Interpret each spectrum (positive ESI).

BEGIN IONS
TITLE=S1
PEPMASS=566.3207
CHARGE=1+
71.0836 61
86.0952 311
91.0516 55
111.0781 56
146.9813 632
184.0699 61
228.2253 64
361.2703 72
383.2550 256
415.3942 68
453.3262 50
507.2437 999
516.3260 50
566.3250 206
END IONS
Likely the lipid LPC 20:4 (C28H50NO7P, [M+Na]+). RT 17.1 min.
Annotated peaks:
m/z 86.0952 C5H12N+
m/z 111.0781 C5H12NaO+
m/z 146.9813 C2H5NaO4P+
m/z 507.2437 C25H41NaO7P+ (C3H9N lost)
m/z 566.3250 C28H50NNaO7P+ precursor

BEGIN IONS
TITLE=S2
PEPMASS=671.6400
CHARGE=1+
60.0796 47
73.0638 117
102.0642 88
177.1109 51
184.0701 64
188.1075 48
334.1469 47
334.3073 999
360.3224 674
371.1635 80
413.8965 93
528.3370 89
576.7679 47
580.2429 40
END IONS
Formula candidates: C44H83N2O2+ 0.14. RT 17.1 min.

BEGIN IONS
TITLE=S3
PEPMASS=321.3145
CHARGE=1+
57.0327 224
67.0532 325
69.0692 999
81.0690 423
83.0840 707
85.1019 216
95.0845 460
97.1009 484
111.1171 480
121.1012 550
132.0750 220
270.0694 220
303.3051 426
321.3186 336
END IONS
The ion is C22H41O+. RT 17.1 min.
Annotated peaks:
m/z 57.0327 C3H5O+
m/z 67.0532 C5H7+
m/z 69.0692 C5H9+
m/z 81.0690 C6H9+
m/z 85.1019 C6H13+
m/z 95.0845 C7H11+
m/z 97.1009 C7H13+
m/z 111.1171 C8H15+
m/z 121.1012 C9H13+
m/z 303.3051 C22H39+ (H2O lost)

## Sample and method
Organism: Mus musculus
Acquired on: 6545 Q-TOF LC/MS
This injection: extract: chloroform-methanol-water (1:3:1); treatment: sham (no EV treatment); health: ARDS model; material: bronchoalveolar lavage fluid; latitude and longitude as deposited: 40.00 N, 83.02 W
Data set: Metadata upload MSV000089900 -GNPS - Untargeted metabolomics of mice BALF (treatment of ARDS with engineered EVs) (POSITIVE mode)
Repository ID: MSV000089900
